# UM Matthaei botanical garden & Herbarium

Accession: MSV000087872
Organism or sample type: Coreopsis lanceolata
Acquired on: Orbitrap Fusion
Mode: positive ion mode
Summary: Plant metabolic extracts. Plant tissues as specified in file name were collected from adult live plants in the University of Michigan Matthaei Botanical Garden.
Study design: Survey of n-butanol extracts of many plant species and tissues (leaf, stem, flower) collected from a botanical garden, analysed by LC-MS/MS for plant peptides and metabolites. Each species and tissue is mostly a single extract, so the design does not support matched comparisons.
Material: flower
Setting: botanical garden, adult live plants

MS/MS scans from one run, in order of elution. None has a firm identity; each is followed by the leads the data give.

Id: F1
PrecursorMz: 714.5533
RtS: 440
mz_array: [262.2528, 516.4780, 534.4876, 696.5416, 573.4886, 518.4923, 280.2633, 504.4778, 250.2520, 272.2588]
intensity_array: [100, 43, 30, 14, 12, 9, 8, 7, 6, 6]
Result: Tentatively the lipid HexCer 34:2;O3 (C40H75NO9, [M+H]+).
Assigned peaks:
250.2520 C17H32N+
262.2528 C18H32N+
272.2588 C16H34NO2+
280.2633 C18H34NO+
504.4778 C33H62NO2+
516.4780 C34H62NO2+
518.4923 C34H64NO2+
534.4876 C34H64NO3+
573.4886 C37H65O4+
696.5416 C40H74NO8+ loss of H2O

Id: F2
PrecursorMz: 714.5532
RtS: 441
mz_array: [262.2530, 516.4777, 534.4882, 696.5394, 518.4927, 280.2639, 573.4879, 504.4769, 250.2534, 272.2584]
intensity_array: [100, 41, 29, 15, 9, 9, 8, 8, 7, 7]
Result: Tentatively the lipid HexCer 34:2;O3 (C40H75NO9, [M+H]+).
Assigned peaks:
250.2534 C17H32N+
262.2530 C18H32N+
272.2584 C16H34NO2+
280.2639 C18H34NO+
504.4769 C33H62NO2+
516.4777 C34H62NO2+
518.4927 C34H64NO2+
534.4882 C34H64NO3+
573.4879 C37H65O4+
696.5394 C40H74NO8+ loss of H2O

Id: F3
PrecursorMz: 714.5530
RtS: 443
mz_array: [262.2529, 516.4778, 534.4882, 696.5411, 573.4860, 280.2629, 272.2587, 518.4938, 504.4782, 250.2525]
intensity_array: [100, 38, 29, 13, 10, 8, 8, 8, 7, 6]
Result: Tentatively the lipid HexCer 34:2;O3 (C40H75NO9, [M+H]+).
Assigned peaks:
250.2525 C17H32N+
262.2529 C18H32N+
272.2587 C16H34NO2+
280.2629 C18H34NO+
504.4782 C33H62NO2+
516.4778 C34H62NO2+
518.4938 C34H64NO2+
534.4882 C34H64NO3+
573.4860 C37H65O4+
696.5411 C40H74NO8+ loss of H2O

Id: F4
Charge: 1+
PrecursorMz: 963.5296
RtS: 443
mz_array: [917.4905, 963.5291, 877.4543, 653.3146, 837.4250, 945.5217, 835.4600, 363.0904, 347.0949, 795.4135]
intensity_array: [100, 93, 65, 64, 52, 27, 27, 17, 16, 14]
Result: Tentative composition C51H79O17+. Another ion of the same compound would help confirm this.
Assigned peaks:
653.3146 C33H49O13+
795.4135 C41H63O15+
835.4600 C48H67O12+
837.4250 C43H65O16+
877.4543 C46H69O16+ loss of C5H10O
917.4905 C49H73O16+ loss of C2H6O
945.5217 C51H77O16+ loss of H2O
963.5291 C51H79O17+ (precursor)

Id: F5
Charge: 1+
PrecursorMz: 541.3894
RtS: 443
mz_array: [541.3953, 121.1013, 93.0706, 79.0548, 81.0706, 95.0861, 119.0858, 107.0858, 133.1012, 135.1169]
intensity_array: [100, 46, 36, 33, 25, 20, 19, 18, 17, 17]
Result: Candidate ion formulas, none certain: C34H53O5+ 0.85. If C34H53O5+: peaks explained: 135.1169 C10H15+, 133.1012 C10H13+, 121.1013 C9H13+, 119.0858 C9H11+, 107.0858 C8H11+, 95.0861 C7H11+, 93.0706 C7H9+, 81.0706 C6H9+, 79.0548 C6H7+.

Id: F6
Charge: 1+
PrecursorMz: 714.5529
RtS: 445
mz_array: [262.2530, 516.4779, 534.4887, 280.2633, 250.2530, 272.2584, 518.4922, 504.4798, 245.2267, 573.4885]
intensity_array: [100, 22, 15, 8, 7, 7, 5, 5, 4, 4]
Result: Tentatively the lipid HexCer 34:2;O3 (C40H75NO9, [M+H]+).
Assigned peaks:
245.2267 C18H29+
250.2530 C17H32N+
262.2530 C18H32N+
272.2584 C16H34NO2+
280.2633 C18H34NO+
504.4798 C33H62NO2+
516.4779 C34H62NO2+
518.4922 C34H64NO2+
534.4887 C34H64NO3+
573.4885 C37H65O4+

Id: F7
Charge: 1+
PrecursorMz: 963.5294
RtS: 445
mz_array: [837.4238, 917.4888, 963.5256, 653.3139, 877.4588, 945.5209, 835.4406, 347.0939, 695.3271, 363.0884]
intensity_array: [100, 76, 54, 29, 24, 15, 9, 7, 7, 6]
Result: Neutral losses: H2O to 945.5209, C2H6O to 917.4888.

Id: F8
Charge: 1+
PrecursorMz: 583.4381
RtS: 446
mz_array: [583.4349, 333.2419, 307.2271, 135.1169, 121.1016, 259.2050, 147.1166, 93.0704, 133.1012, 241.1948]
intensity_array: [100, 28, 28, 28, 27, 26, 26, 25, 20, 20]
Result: Small ions: 147.1166 C11H15+, 135.1169 C10H15+, 133.1012 C10H13+, 121.1016 C9H13+, 93.0704 C7H9+.
